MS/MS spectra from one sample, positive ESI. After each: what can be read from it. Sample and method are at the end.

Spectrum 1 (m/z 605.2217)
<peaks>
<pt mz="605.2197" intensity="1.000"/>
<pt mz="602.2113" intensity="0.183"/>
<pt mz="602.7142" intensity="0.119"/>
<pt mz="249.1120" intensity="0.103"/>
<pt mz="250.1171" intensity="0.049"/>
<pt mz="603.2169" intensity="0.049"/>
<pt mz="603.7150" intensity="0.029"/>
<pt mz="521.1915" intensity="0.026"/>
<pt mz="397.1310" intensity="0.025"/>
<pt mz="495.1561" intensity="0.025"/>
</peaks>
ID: Ion formula C28H38NaO13+; adduct and structure open. It comes off at 2.5 min.

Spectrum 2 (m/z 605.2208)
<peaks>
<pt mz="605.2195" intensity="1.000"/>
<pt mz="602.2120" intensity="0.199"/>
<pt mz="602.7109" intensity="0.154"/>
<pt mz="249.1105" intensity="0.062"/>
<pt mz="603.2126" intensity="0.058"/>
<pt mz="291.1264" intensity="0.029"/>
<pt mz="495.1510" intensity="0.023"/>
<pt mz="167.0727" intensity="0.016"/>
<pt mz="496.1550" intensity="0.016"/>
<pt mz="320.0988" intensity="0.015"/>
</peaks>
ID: Ion formula C28H38NaO13+; adduct and structure open. It comes off at 2.5 min.

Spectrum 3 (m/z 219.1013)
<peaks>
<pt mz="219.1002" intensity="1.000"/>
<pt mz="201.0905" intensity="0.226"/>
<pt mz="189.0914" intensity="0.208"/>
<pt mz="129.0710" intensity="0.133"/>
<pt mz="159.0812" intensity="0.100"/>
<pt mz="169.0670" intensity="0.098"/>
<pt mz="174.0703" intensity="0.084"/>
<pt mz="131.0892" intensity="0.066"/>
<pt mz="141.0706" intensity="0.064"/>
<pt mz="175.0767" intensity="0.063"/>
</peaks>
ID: Ion formula C13H15O3+; adduct and structure open. A better scan would help confirm this. It comes off at 2.5 min.

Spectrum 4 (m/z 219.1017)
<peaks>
<pt mz="219.1019" intensity="1.000" ion="precursor"/>
<pt mz="189.0902" intensity="0.251" ion="C12H13O2+"/>
<pt mz="174.0674" intensity="0.182" ion="C11H10O2+•"/>
<pt mz="159.0798" intensity="0.103" ion="C11H11O+"/>
<pt mz="201.0885" intensity="0.085"/>
<pt mz="157.0664" intensity="0.065"/>
<pt mz="190.0956" intensity="0.055"/>
<pt mz="129.0662" intensity="0.052"/>
<pt mz="175.0737" intensity="0.049"/>
<pt mz="131.0872" intensity="0.048"/>
</peaks>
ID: Ion formula C13H15O3+; adduct and structure open. A better scan would help confirm this. It comes off at 2.6 min.

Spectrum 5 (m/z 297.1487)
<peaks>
<pt mz="279.1368" intensity="1.000" ion="C19H19O2+"/>
<pt mz="211.0744" intensity="0.593" ion="C14H11O2+"/>
<pt mz="225.0877" intensity="0.465"/>
<pt mz="280.1420" intensity="0.347"/>
<pt mz="131.0468" intensity="0.170"/>
<pt mz="132.0561" intensity="0.170" ion="C9H8O+•"/>
<pt mz="267.0951" intensity="0.167"/>
<pt mz="237.0900" intensity="0.154" ion="C16H13O2+"/>
<pt mz="107.0493" intensity="0.114" ion="C7H7O+"/>
<pt mz="145.0699" intensity="0.105"/>
</peaks>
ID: C19H21O3+; most likely C19H20O3 as [M+H]+. No structure assigned. A better scan would help confirm this. It comes off at 2.6 min.

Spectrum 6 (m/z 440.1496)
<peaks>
<pt mz="281.1125" intensity="1.000" ion="C13H17N2O5+"/>
<pt mz="440.1489" intensity="0.998" ion="precursor"/>
<pt mz="333.0899" intensity="0.724" ion="C16H17N2O4S+"/>
<pt mz="106.0655" intensity="0.661" ion="C7H8N+"/>
<pt mz="200.0364" intensity="0.409"/>
<pt mz="201.0663" intensity="0.400" ion="C11H9N2O2+"/>
<pt mz="236.0944" intensity="0.394" ion="C9H18NO4S+"/>
<pt mz="160.0407" intensity="0.254"/>
<pt mz="305.0891" intensity="0.246" ion="C15H15NO6+•"/>
<pt mz="423.1236" intensity="0.246"/>
</peaks>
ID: C19H26N3O7S+; most likely C19H25N3O7S as [M+H]+. No structure assigned. It comes off at 2.6 min.

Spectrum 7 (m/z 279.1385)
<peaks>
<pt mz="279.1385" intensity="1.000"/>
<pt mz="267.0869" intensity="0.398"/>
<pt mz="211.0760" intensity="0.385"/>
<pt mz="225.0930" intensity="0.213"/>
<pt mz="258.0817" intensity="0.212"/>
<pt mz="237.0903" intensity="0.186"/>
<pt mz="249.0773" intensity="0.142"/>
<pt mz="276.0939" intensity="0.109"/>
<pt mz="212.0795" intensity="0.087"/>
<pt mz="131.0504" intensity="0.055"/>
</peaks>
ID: C19H19O2+; most likely C19H18O2 as [M+H]+. No structure assigned. It comes off at 2.6 min.

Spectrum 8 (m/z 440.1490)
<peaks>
<pt mz="281.1152" intensity="1.000"/>
<pt mz="440.1500" intensity="0.908" ion="precursor"/>
<pt mz="333.0917" intensity="0.688"/>
<pt mz="423.1266" intensity="0.317"/>
<pt mz="106.0663" intensity="0.259"/>
<pt mz="160.0429" intensity="0.249" ion="C6H10NO2S+"/>
<pt mz="201.0647" intensity="0.243" ion="C11H9N2O2+"/>
<pt mz="185.0556" intensity="0.148" ion="C7H9N2O4+"/>
<pt mz="264.0910" intensity="0.148" ion="C13H16N2O2S+•"/>
<pt mz="291.0957" intensity="0.129"/>
</peaks>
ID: C19H26N3O7S+; most likely C19H25N3O7S as [M+H]+. No structure assigned. A better scan would help confirm this. It comes off at 2.6 min.

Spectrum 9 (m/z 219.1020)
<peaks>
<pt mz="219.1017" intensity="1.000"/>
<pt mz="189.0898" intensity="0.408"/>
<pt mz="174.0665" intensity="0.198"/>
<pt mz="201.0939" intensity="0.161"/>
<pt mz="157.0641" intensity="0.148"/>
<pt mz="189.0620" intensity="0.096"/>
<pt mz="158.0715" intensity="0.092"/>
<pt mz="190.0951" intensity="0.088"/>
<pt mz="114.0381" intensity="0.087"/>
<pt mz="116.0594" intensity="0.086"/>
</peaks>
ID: Ion formula C13H15O3+; adduct and structure open. It comes off at 2.6 min.

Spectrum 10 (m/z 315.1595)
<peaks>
<pt mz="279.1388" intensity="1.000" ion="C19H19O2+"/>
<pt mz="211.0760" intensity="0.838"/>
<pt mz="280.1411" intensity="0.265"/>
<pt mz="297.1469" intensity="0.262" ion="C19H21O3+"/>
<pt mz="237.0915" intensity="0.216" ion="C16H13O2+"/>
<pt mz="225.0924" intensity="0.210"/>
<pt mz="212.0765" intensity="0.185"/>
<pt mz="151.0392" intensity="0.138" ion="C8H7O3+"/>
<pt mz="131.0503" intensity="0.115"/>
<pt mz="133.0648" intensity="0.084" ion="C9H9O+"/>
</peaks>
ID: Tentatively Oc1ccc2cc1Oc1ccc(cc1)CCC(O)CC(O)CC2 or a related isomer (C19H22O4, [M+H]+). It comes off at 2.6 min.
Possible structures for C19H22O4 [M+H]+ (probability): Oc1ccc2cc1Oc1ccc(cc1)CCC(O)CC(O)CC2, p=0.27; Oc1ccc2cc1Oc1ccc(cc1)CCCCC(O)C(O)C2 (in silico), p=0.04; Oc1ccc2cc1Oc1ccc(cc1)C(O)CCCC(O)CC2, p=0.04; Oc1ccc2cc1Oc1ccc(cc1)C(O)CC(O)CCCC2, p=0.03; something else, p=0.62

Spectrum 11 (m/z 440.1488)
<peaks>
<pt mz="281.1153" intensity="1.000"/>
<pt mz="440.1488" intensity="0.896" ion="precursor"/>
<pt mz="333.0899" intensity="0.486" ion="C16H17N2O4S+"/>
<pt mz="106.0658" intensity="0.419" ion="C7H8N+"/>
<pt mz="160.0409" intensity="0.299"/>
<pt mz="423.1245" intensity="0.276"/>
<pt mz="259.0713" intensity="0.260" ion="C13H11N2O4+"/>
<pt mz="264.0868" intensity="0.209" ion="C13H14NO5+"/>
<pt mz="201.0645" intensity="0.201" ion="C11H9N2O2+"/>
<pt mz="173.0702" intensity="0.179" ion="C10H9N2O+"/>
</peaks>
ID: C19H26N3O7S+; most likely C19H25N3O7S as [M+H]+. No structure assigned. It comes off at 2.6 min.

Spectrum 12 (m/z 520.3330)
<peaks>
<pt mz="503.3069" intensity="1.000" ion="C22H47O12+"/>
<pt mz="520.3336" intensity="0.992" ion="precursor"/>
<pt mz="219.1023" intensity="0.563"/>
<pt mz="504.3128" intensity="0.356"/>
<pt mz="133.0850" intensity="0.338" ion="C6H13O3+ from *CCOCCOCCO"/>
<pt mz="89.0601" intensity="0.272" ion="C4H9O2+ from *CCOCCO"/>
<pt mz="177.1115" intensity="0.212" ion="C8H17O4+ from *CCOCCOCCOCCO"/>
<pt mz="189.0924" intensity="0.168"/>
<pt mz="220.1066" intensity="0.077"/>
<pt mz="415.2552" intensity="0.071"/>
</peaks>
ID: Likely undecaethylene glycol, OCCOCCOCCOCCOCCOCCOCCOCCOCCOCCOCCO (C22H46O12, [M+NH4]+). Likely class: Organooxygen compounds. It comes off at 2.6 min.
Possible structures for C22H46O12 [M+NH4]+ (probability): undecaethylene glycol, OCCOCCOCCOCCOCCOCCOCCOCCOCCOCCOCCO, p=0.82; something else, p=0.18

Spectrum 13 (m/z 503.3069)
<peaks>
<pt mz="503.3066" intensity="1.000" ion="precursor"/>
<pt mz="133.0863" intensity="0.978" ion="C6H13O3+ from *CCOCCOCCO"/>
<pt mz="177.1127" intensity="0.838" ion="C8H17O4+ from *CCOCCOCCOCCO"/>
<pt mz="89.0600" intensity="0.830" ion="C4H9O2+ from *CCOCCO"/>
<pt mz="500.1976" intensity="0.311"/>
<pt mz="221.1432" intensity="0.156"/>
<pt mz="265.1650" intensity="0.153" ion="C12H25O6+ from *CCOCCOCCOCCOCCOCCO"/>
<pt mz="415.2620" intensity="0.133"/>
<pt mz="459.2752" intensity="0.119"/>
<pt mz="283.1755" intensity="0.092" ion="C12H27O7+ from *OCCOCCOCCOCCOCCOCCO"/>
</peaks>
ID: Likely undecaethylene glycol, OCCOCCOCCOCCOCCOCCOCCOCCOCCOCCOCCO (C22H46O12, [M+H]+). Likely class: Organooxygen compounds. A better scan would help confirm this. It comes off at 2.6 min.
Possible structures for C22H46O12 [M+H]+ (probability): undecaethylene glycol, OCCOCCOCCOCCOCCOCCOCCOCCOCCOCCOCCO, p=0.78; something else, p=0.22

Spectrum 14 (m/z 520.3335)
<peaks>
<pt mz="503.3064" intensity="1.000" ion="C22H47O12+"/>
<pt mz="520.3327" intensity="0.860" ion="precursor"/>
<pt mz="219.1014" intensity="0.351" ion="C13H15O3+"/>
<pt mz="133.0860" intensity="0.328" ion="C6H13O3+ from *CCOCCOCCO"/>
<pt mz="89.0595" intensity="0.200" ion="C4H9O2+ from *CCOCCO"/>
<pt mz="504.3099" intensity="0.190"/>
<pt mz="177.1130" intensity="0.124"/>
<pt mz="221.1389" intensity="0.095" ion="C10H21O5+ from *CCOCCOCCOCCOCCO"/>
<pt mz="505.3150" intensity="0.073"/>
<pt mz="267.1518" intensity="0.050"/>
</peaks>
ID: Likely undecaethylene glycol, OCCOCCOCCOCCOCCOCCOCCOCCOCCOCCOCCO (C22H46O12, [M+NH4]+). Likely class: Organooxygen compounds. It comes off at 2.6 min.
Possible structures for C22H46O12 [M+NH4]+ (probability): undecaethylene glycol, OCCOCCOCCOCCOCCOCCOCCOCCOCCOCCOCCO, p=0.84; something else, p=0.16

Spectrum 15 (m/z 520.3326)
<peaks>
<pt mz="503.3059" intensity="1.000" ion="C22H47O12+"/>
<pt mz="520.3333" intensity="0.917" ion="precursor"/>
<pt mz="89.0593" intensity="0.320" ion="C4H9O2+ from *CCOCCO"/>
<pt mz="133.0851" intensity="0.293" ion="C6H13O3+ from *CCOCCOCCO"/>
<pt mz="219.1021" intensity="0.250" ion="C13H15O3+"/>
<pt mz="504.3099" intensity="0.186"/>
<pt mz="177.1121" intensity="0.158" ion="C8H17O4+ from *CCOCCOCCOCCO"/>
<pt mz="221.1396" intensity="0.097"/>
<pt mz="505.3063" intensity="0.052"/>
<pt mz="459.2774" intensity="0.051" ion="C20H43O11+ from *OCCOCCOCCOCCOCCOCCOCCOCCOCCOCCO"/>
</peaks>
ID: Likely undecaethylene glycol, OCCOCCOCCOCCOCCOCCOCCOCCOCCOCCOCCO (C22H46O12, [M+NH4]+). It comes off at 2.6 min.
Possible structures for C22H46O12 [M+NH4]+ (probability): undecaethylene glycol, OCCOCCOCCOCCOCCOCCOCCOCCOCCOCCOCCO, p=0.84; something else, p=0.16

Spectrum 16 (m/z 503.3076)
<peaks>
<pt mz="503.3063" intensity="1.000" ion="precursor"/>
<pt mz="133.0856" intensity="0.825" ion="C6H13O3+ from *CCOCCOCCO"/>
<pt mz="89.0592" intensity="0.603" ion="C4H9O2+ from *CCOCCO"/>
<pt mz="177.1124" intensity="0.400" ion="C8H17O4+ from *CCOCCOCCOCCO"/>
<pt mz="90.0628" intensity="0.185"/>
<pt mz="459.2838" intensity="0.165"/>
<pt mz="500.1909" intensity="0.147"/>
<pt mz="137.0595" intensity="0.144" ion="C8H9O2+"/>
<pt mz="415.2525" intensity="0.144" ion="C18H39O10+ from *OCCOCCOCCOCCOCCOCCOCCOCCOCCO"/>
<pt mz="178.1147" intensity="0.142"/>
</peaks>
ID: Likely undecaethylene glycol, OCCOCCOCCOCCOCCOCCOCCOCCOCCOCCOCCO (C22H46O12, [M+H]+). Likely class: Organooxygen compounds. It comes off at 2.6 min.
Possible structures for C22H46O12 [M+H]+ (probability): undecaethylene glycol, OCCOCCOCCOCCOCCOCCOCCOCCOCCOCCOCCO, p=0.83; something else, p=0.17

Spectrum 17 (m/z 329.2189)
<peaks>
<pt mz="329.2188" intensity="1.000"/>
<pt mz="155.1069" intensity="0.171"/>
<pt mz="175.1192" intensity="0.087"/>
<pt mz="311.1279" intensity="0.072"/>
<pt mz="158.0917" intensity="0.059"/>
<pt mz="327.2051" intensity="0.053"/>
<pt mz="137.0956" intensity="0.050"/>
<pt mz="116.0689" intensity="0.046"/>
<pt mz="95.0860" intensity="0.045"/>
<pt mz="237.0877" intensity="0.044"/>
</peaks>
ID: Best ion formula, uncertain: C15H29N4O4+. A better scan would help confirm this. It comes off at 2.7 min.

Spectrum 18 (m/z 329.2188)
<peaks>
<pt mz="329.2187" intensity="1.000" ion="precursor"/>
<pt mz="155.1068" intensity="0.137" ion="C9H15O2+"/>
<pt mz="175.1219" intensity="0.057" ion="C11H15N2+"/>
<pt mz="158.0930" intensity="0.048" ion="C6H12N3O2+"/>
<pt mz="312.1976" intensity="0.034"/>
<pt mz="237.0897" intensity="0.032"/>
<pt mz="116.0722" intensity="0.025"/>
<pt mz="130.0981" intensity="0.025" ion="C5H12N3O+"/>
<pt mz="327.1839" intensity="0.024"/>
<pt mz="311.1221" intensity="0.019"/>
</peaks>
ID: C15H29N4O4+; most likely C15H28N4O4 as [M+H]+. No structure assigned. It comes off at 2.7 min.

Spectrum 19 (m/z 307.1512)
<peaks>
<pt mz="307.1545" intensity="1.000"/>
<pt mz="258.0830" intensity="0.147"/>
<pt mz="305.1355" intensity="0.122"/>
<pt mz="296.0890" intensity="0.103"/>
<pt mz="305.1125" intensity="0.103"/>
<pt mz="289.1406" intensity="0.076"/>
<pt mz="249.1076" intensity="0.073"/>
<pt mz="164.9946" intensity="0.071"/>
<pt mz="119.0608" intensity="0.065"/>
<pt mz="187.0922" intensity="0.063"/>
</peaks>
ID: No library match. No formula scored well. Precursor loses H2O to 289.1406. It comes off at 2.7 min.

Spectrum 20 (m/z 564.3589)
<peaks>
<pt mz="564.3593" intensity="1.000" ion="precursor"/>
<pt mz="547.3341" intensity="0.831"/>
<pt mz="133.0856" intensity="0.303" ion="C6H13O3+"/>
<pt mz="177.1126" intensity="0.200" ion="C8H17O4+"/>
<pt mz="89.0595" intensity="0.176" ion="C4H9O2+"/>
<pt mz="548.3284" intensity="0.171" ion="C23H50NO13+"/>
<pt mz="267.1563" intensity="0.076"/>
<pt mz="221.1403" intensity="0.050"/>
<pt mz="387.1408" intensity="0.039"/>
<pt mz="265.1678" intensity="0.036"/>
</peaks>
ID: Ion formula C24H54NO13+; adduct and structure open. Likely class: Organooxygen compounds. It comes off at 2.7 min.

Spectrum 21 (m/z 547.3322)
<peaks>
<pt mz="547.3330" intensity="1.000" ion="precursor"/>
<pt mz="133.0855" intensity="0.871" ion="C6H13O3+"/>
<pt mz="89.0600" intensity="0.611" ion="C4H9O2+"/>
<pt mz="177.1118" intensity="0.460" ion="C8H17O4+"/>
<pt mz="221.1384" intensity="0.199" ion="C10H21O5+"/>
<pt mz="307.1506" intensity="0.131"/>
<pt mz="265.1636" intensity="0.115" ion="C12H25O6+"/>
<pt mz="327.2006" intensity="0.075" ion="C14H31O8+"/>
<pt mz="503.3118" intensity="0.070"/>
<pt mz="283.1709" intensity="0.063"/>
</peaks>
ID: Tentatively dodecaethylene glycol, OCCOCCOCCOCCOCCOCCOCCOCCOCCOCCOCCOCCO (C24H50O13, [M+H]+). Likely class: Organooxygen compounds. It comes off at 2.7 min.
Possible structures for C24H50O13 [M+H]+ (probability): dodecaethylene glycol, OCCOCCOCCOCCOCCOCCOCCOCCOCCOCCOCCOCCO, p=0.69; something else, p=0.31

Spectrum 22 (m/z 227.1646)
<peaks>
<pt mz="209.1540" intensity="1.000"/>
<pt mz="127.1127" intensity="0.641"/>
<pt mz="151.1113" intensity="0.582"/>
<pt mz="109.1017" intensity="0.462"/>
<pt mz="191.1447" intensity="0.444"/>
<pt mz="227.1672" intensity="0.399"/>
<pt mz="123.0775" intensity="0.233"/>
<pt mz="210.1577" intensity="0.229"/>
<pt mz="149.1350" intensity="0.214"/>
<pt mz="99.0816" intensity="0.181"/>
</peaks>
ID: C13H23O3+; most likely C13H22O3 as [M+H]+. No structure assigned. It comes off at 2.7 min.

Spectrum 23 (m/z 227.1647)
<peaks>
<pt mz="209.1556" intensity="1.000"/>
<pt mz="127.1122" intensity="0.655" ion="C8H15O+"/>
<pt mz="227.1639" intensity="0.486" ion="precursor"/>
<pt mz="109.1008" intensity="0.417" ion="C8H13+"/>
<pt mz="151.1123" intensity="0.240" ion="C10H15O+"/>
<pt mz="191.1421" intensity="0.128" ion="C13H19O+"/>
<pt mz="149.1332" intensity="0.124"/>
<pt mz="123.0805" intensity="0.119" ion="C8H11O+"/>
<pt mz="210.1546" intensity="0.104"/>
<pt mz="133.1027" intensity="0.093"/>
</peaks>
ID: C13H23O3+; most likely C13H22O3 as [M+H]+. No structure assigned. A better scan would help confirm this. It comes off at 2.8 min.

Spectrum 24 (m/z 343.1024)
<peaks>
<pt mz="181.0502" intensity="1.000" ion="C9H9O4+"/>
<pt mz="325.0918" intensity="0.224" ion="C15H17O8+"/>
<pt mz="137.0623" intensity="0.159"/>
<pt mz="182.0496" intensity="0.154"/>
<pt mz="343.1058" intensity="0.104" ion="precursor"/>
<pt mz="140.0473" intensity="0.102" ion="C7H8O3+•"/>
<pt mz="341.1877" intensity="0.072"/>
<pt mz="195.1032" intensity="0.057"/>
<pt mz="99.0452" intensity="0.051"/>
<pt mz="109.0633" intensity="0.047"/>
</peaks>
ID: C15H19O9+; most likely C15H18O9 as [M+H]+. No structure assigned. It comes off at 2.8 min.

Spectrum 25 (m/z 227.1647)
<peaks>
<pt mz="209.1534" intensity="1.000" ion="C13H21O2+"/>
<pt mz="227.1628" intensity="0.688" ion="precursor"/>
<pt mz="151.1126" intensity="0.588"/>
<pt mz="127.1122" intensity="0.583" ion="C8H15O+"/>
<pt mz="109.0998" intensity="0.447"/>
<pt mz="210.1567" intensity="0.299"/>
<pt mz="123.0802" intensity="0.258" ion="C8H11O+"/>
<pt mz="191.1433" intensity="0.258" ion="C13H19O+"/>
<pt mz="149.1336" intensity="0.245"/>
<pt mz="167.1411" intensity="0.240"/>
</peaks>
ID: C13H23O3+; most likely C13H22O3 as [M+H]+. No structure assigned. A better scan would help confirm this. It comes off at 2.8 min.

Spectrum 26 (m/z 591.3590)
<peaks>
<pt mz="591.3596" intensity="1.000" ion="precursor"/>
<pt mz="177.1120" intensity="0.584" ion="C8H17O4+ from *CCOCCOCCOCCO"/>
<pt mz="133.0857" intensity="0.507" ion="C6H13O3+ from *CCOCCOCCO"/>
<pt mz="89.0595" intensity="0.452" ion="C4H9O2+ from *CCOCCO"/>
<pt mz="267.1599" intensity="0.188"/>
<pt mz="221.1394" intensity="0.181"/>
<pt mz="178.1138" intensity="0.136"/>
<pt mz="175.0968" intensity="0.094" ion="C8H15O4+"/>
<pt mz="547.3308" intensity="0.091" ion="C24H51O13+"/>
<pt mz="87.0427" intensity="0.090"/>
</peaks>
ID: Likely HO-PEG13-OH, OCCOCCOCCOCCOCCOCCOCCOCCOCCOCCOCCOCCOCCO (C26H54O14, [M+H]+). Likely class: Organooxygen compounds. It comes off at 2.8 min.
Possible structures for C26H54O14 [M+H]+ (probability): HO-PEG13-OH, OCCOCCOCCOCCOCCOCCOCCOCCOCCOCCOCCOCCOCCO, p=0.83; something else, p=0.17

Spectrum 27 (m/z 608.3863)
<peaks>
<pt mz="608.3840" intensity="1.000" ion="precursor"/>
<pt mz="591.3597" intensity="0.795" ion="C26H55O14+"/>
<pt mz="89.0599" intensity="0.364" ion="C4H9O2+ from *CCOCCO"/>
<pt mz="133.0861" intensity="0.267" ion="C6H13O3+ from *CCOCCOCCO"/>
<pt mz="592.3641" intensity="0.187"/>
<pt mz="177.1127" intensity="0.179" ion="C8H17O4+ from *CCOCCOCCOCCO"/>
<pt mz="267.1568" intensity="0.139"/>
<pt mz="365.1929" intensity="0.095"/>
<pt mz="309.1715" intensity="0.066"/>
<pt mz="503.3072" intensity="0.064" ion="C22H47O12+ from *OCCOCCOCCOCCOCCOCCOCCOCCOCCOCCOCCO"/>
</peaks>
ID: Likely HO-PEG13-OH, OCCOCCOCCOCCOCCOCCOCCOCCOCCOCCOCCOCCOCCO (C26H54O14, [M+NH4]+). Likely class: Organooxygen compounds. It comes off at 2.8 min.
Possible structures for C26H54O14 [M+NH4]+ (probability): HO-PEG13-OH, OCCOCCOCCOCCOCCOCCOCCOCCOCCOCCOCCOCCOCCO, p=0.82; something else, p=0.18

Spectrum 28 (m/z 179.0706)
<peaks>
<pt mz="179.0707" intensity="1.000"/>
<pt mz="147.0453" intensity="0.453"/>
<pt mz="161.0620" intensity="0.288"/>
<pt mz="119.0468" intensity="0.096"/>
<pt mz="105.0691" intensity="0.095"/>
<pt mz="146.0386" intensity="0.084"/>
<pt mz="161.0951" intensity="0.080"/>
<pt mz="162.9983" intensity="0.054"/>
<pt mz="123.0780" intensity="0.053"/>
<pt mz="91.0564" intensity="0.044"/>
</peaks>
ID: Ion formula C10H11O3+; adduct and structure open. A better scan would help confirm this. It comes off at 2.8 min.

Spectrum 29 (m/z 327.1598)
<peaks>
<pt mz="137.0589" intensity="1.000" ion="C8H9O2+"/>
<pt mz="163.0748" intensity="0.570" ion="C10H11O2+"/>
<pt mz="327.1607" intensity="0.478" ion="precursor"/>
<pt mz="295.1312" intensity="0.300" ion="C19H19O3+"/>
<pt mz="325.1975" intensity="0.261"/>
<pt mz="133.0629" intensity="0.239"/>
<pt mz="151.0770" intensity="0.136"/>
<pt mz="135.0814" intensity="0.114"/>
<pt mz="131.0463" intensity="0.100"/>
<pt mz="181.0490" intensity="0.095" ion="C9H9O4+"/>
</peaks>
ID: Ion formula C20H23O4+; adduct and structure open. A better scan would help confirm this. It comes off at 2.8 min.
Possible structures for C20H26O6 [M+H-2H2O]+ (probability): Secoisolariciresinol, COc1cc(CC(CO)C(CO)Cc2ccc(O)c(OC)c2)ccc1O, p=0.21; something else, p=0.79

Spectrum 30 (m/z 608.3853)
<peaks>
<pt mz="608.3867" intensity="1.000" ion="precursor"/>
<pt mz="591.3588" intensity="0.352" ion="C26H55O14+"/>
<pt mz="133.0860" intensity="0.320" ion="C6H13O3+ from *CCOCCOCCO"/>
<pt mz="89.0595" intensity="0.288" ion="C4H9O2+ from *CCOCCO"/>
<pt mz="592.3572" intensity="0.153"/>
<pt mz="267.1570" intensity="0.091"/>
<pt mz="177.1115" intensity="0.084" ion="C8H17O4+ from *CCOCCOCCOCCO"/>
<pt mz="367.2098" intensity="0.055"/>
<pt mz="367.1810" intensity="0.047"/>
<pt mz="547.3253" intensity="0.047"/>
</peaks>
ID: Likely HO-PEG13-OH, OCCOCCOCCOCCOCCOCCOCCOCCOCCOCCOCCOCCOCCO (C26H54O14, [M+NH4]+). Likely class: Organooxygen compounds. It comes off at 2.8 min.
Possible structures for C26H54O14 [M+NH4]+ (probability): HO-PEG13-OH, OCCOCCOCCOCCOCCOCCOCCOCCOCCOCCOCCOCCOCCO, p=0.82; something else, p=0.18

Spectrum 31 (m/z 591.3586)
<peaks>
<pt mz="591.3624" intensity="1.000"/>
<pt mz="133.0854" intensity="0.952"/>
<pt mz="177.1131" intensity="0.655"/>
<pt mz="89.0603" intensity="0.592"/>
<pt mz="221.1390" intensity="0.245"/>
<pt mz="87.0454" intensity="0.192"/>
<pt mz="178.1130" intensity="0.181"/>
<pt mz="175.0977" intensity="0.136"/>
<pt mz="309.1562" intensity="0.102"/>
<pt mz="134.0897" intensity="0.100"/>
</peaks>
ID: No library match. No formula scored well. Small ions: 89.0603 C4H9O2+. Commonly read as 89.0603 (polyethylene glycol unit), though other structures fit. It comes off at 2.8 min.

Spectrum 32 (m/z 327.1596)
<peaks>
<pt mz="137.0593" intensity="1.000" ion="C8H9O2+"/>
<pt mz="327.1589" intensity="0.939" ion="precursor"/>
<pt mz="163.0745" intensity="0.754" ion="C10H11O2+"/>
<pt mz="295.1346" intensity="0.509"/>
<pt mz="133.0654" intensity="0.356" ion="C9H9O+"/>
<pt mz="325.1974" intensity="0.212"/>
<pt mz="151.0775" intensity="0.156"/>
<pt mz="121.0647" intensity="0.105" ion="C8H9O+"/>
<pt mz="263.1011" intensity="0.103"/>
<pt mz="145.0638" intensity="0.097" ion="C10H9O+"/>
</peaks>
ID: Ion formula C20H23O4+; adduct and structure open. A better scan would help confirm this. It comes off at 2.8 min.
Possible structures for C20H26O6 [M+H-2H2O]+ (probability): Secoisolariciresinol, COc1cc(CC(CO)C(CO)Cc2ccc(O)c(OC)c2)ccc1O, p=0.30; something else, p=0.70

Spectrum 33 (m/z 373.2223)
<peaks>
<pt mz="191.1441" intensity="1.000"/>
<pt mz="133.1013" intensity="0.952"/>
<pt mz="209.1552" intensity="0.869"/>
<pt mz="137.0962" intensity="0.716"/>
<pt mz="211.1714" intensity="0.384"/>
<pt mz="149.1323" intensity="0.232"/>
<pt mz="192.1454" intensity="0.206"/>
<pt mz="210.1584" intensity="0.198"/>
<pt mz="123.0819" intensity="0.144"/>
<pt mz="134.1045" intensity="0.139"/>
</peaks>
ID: Ion formula C19H33O7+; adduct and structure open. A better scan would help confirm this. It comes off at 2.8 min.

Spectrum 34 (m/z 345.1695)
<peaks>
<pt mz="137.0595" intensity="1.000" ion="C8H9O2+"/>
<pt mz="163.0768" intensity="0.330"/>
<pt mz="181.0488" intensity="0.304" ion="C9H9O4+"/>
<pt mz="133.0640" intensity="0.187" ion="C9H9O+"/>
<pt mz="327.1562" intensity="0.146"/>
<pt mz="151.0752" intensity="0.127" ion="C9H11O2+"/>
<pt mz="295.1320" intensity="0.112" ion="C19H19O3+"/>
<pt mz="138.0641" intensity="0.086"/>
<pt mz="182.0547" intensity="0.072"/>
<pt mz="123.0772" intensity="0.053"/>
</peaks>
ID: Tentatively Secoisolariciresinol, COc1cc(CC(CO)C(CO)Cc2ccc(O)c(OC)c2)ccc1O (C20H26O6, [M+H-H2O]+). It comes off at 2.8 min.
Possible structures (probability): Secoisolariciresinol, COc1cc(CC(CO)C(CO)Cc2ccc(O)c(OC)c2)ccc1O as [M+H-H2O]+, p=0.58; 3,4-Divanillyltetrahydrofuran, COc1cc(CC2COCC2Cc2ccc(O)c(OC)c2)ccc1O as [M+H]+, p=0.20; something else, p=0.22
